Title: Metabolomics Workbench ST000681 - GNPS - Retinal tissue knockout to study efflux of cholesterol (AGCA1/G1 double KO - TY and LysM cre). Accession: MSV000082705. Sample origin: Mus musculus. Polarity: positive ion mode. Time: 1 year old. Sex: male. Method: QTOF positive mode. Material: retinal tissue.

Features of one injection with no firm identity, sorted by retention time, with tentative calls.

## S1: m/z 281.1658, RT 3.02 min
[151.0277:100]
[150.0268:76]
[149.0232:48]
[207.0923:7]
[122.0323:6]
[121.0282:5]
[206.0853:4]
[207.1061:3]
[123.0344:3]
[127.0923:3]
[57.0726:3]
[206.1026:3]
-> Tentative composition C16H23O4+. What was isolated is the M+2 isotope of that ion.

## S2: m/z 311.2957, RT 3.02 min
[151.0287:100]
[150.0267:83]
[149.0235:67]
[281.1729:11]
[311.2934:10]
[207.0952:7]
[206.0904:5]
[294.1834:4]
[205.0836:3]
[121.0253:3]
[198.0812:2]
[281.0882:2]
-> Tentative composition C20H39O2+. Some main peaks are unassigned, so the spectrum may be mixed.

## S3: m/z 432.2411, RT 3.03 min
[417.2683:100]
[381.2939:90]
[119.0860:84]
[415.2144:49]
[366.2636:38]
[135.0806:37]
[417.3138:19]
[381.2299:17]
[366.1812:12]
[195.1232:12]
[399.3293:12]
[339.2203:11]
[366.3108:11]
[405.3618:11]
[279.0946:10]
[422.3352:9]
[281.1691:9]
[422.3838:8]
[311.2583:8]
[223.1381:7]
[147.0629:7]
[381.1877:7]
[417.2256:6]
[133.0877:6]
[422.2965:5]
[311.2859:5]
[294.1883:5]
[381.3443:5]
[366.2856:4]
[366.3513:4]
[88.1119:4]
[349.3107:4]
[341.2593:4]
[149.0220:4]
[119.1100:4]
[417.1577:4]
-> Neutral losses: NH3 to 415.2144. By mass alone: 119.0860 C9H11+. No confident formula. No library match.

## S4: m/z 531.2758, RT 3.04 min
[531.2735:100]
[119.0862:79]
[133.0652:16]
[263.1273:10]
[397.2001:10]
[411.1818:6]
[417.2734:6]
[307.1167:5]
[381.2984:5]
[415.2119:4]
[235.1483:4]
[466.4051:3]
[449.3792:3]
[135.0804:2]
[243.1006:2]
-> Tentative composition C33H39O6+. This ion alone may not settle the call. Confidence 0.74.
Assigned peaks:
531.2735: C33H39O6+ precursor
415.2119: C24H31O6+ (loss of C9H8)
411.1818: C24H27O6+ (loss of C9H12)
397.2001: C24H29O5+ (loss of C9H10O)
307.1167: C16H19O6+
263.1273: C15H19O4+
235.1483: C18H19+
133.0652: C9H9O+
119.0862: C9H11+

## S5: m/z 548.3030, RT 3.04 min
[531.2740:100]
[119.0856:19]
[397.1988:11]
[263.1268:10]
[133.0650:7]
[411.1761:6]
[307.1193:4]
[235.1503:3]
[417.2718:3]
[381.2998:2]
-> C33H42NO6+; most likely C33H38O6 as [M+NH4]+. No structure assigned. Confidence 0.90.
Assigned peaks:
531.2740: C33H39O6+ (loss of NH3)
307.1193: C16H19O6+
263.1268: C15H19O4+
133.0650: C9H9O+
119.0856: C9H11+

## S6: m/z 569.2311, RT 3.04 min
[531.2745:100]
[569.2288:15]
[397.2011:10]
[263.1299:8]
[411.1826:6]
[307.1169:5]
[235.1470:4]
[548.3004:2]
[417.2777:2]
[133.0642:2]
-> Tentative composition C33H38KO6+. This ion alone may not settle the call. Some main peaks are unassigned, so the spectrum may be mixed.

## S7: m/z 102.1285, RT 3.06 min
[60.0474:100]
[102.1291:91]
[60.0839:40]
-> Tentative composition C6H16N+. Some main peaks are unassigned, so the spectrum may be mixed.

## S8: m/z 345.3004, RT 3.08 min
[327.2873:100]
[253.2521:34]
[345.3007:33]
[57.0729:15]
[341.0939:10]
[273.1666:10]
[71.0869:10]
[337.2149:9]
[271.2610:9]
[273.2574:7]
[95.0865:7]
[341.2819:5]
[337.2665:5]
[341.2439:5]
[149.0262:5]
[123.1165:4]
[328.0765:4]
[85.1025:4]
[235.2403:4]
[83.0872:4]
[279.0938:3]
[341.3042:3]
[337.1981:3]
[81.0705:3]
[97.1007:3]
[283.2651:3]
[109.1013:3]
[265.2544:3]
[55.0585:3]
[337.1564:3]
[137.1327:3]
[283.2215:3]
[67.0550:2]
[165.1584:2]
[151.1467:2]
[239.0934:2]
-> Tentative composition C20H41O4+. A better scan would help confirm this.

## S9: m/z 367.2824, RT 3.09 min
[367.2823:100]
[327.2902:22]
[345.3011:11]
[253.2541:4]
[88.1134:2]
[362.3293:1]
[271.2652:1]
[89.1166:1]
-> Tentative composition C20H40NaO4+. Confidence 0.60.
Assigned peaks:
367.2823: C20H40NaO4+ precursor
327.2902: C20H39O3+ (loss of HNaO)
271.2652: C17H35O2+ (loss of C3H5NaO2)
253.2541: C17H33O+ (loss of C3H7NaO3)

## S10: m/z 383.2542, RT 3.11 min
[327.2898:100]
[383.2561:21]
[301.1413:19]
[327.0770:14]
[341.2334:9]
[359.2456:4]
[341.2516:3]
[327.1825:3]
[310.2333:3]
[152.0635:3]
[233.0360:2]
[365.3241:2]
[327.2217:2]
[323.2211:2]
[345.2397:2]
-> Tentative composition C20H40KO4+. This ion alone may not settle the call. Confidence 0.59.
Assigned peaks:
383.2561: C20H40KO4+ precursor
327.2898: C20H39O3+ (loss of HKO)

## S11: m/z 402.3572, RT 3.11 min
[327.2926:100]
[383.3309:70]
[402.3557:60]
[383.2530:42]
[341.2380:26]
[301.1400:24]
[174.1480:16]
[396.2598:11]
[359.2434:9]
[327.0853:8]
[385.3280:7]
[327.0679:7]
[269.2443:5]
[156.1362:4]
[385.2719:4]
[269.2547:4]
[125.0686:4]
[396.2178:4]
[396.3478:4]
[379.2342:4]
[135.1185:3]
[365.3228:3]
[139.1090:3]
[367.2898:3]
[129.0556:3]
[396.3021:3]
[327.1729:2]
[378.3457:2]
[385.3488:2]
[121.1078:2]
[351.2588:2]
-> Tentative composition C23H48NO4+.

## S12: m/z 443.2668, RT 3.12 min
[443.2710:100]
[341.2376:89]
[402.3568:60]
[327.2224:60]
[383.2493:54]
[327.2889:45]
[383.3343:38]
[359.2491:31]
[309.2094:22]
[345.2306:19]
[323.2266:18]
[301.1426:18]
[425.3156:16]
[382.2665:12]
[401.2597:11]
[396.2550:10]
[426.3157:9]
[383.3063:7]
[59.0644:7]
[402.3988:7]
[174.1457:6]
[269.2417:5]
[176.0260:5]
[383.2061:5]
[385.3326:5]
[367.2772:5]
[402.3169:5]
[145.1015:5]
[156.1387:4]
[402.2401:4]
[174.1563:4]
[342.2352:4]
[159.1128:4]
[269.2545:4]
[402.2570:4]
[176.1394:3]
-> Neutral losses: C2H2O to 401.2597, C2H4O2 to 383.2493. By mass alone: 145.1015 C11H13+. No confident formula. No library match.

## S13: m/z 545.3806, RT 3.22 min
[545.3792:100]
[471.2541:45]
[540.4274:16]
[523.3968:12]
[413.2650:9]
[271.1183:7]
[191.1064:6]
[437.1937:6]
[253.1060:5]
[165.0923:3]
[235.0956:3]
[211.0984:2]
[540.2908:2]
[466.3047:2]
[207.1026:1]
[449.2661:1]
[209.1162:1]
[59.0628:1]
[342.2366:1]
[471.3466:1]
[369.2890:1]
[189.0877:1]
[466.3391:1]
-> Tentative composition C31H54NaO6+.

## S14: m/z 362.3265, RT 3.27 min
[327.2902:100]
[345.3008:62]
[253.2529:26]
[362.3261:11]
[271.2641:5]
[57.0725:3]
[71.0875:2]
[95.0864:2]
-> Probably MG 17:0, C20H40O4, as [M+NH4]+. Confidence 0.83.
Assigned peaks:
362.3261: C20H44NO4+ precursor
345.3008: C20H41O4+ (loss of NH3)
327.2902: C20H39O3+ (loss of H2O + NH3)
271.2641: C17H35O2+ (loss of C3H9NO2)
253.2529: C17H33O+ (loss of C3H11NO3)

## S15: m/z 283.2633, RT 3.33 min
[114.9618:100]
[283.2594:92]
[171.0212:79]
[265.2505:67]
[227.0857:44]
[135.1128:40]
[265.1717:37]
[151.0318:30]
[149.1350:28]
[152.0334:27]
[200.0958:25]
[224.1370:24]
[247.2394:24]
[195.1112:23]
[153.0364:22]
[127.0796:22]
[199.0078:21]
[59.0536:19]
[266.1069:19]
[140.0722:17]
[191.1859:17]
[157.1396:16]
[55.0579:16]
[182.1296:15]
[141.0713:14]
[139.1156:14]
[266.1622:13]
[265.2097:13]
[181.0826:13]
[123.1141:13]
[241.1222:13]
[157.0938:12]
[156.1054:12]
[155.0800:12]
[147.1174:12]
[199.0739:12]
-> No confident formula. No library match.
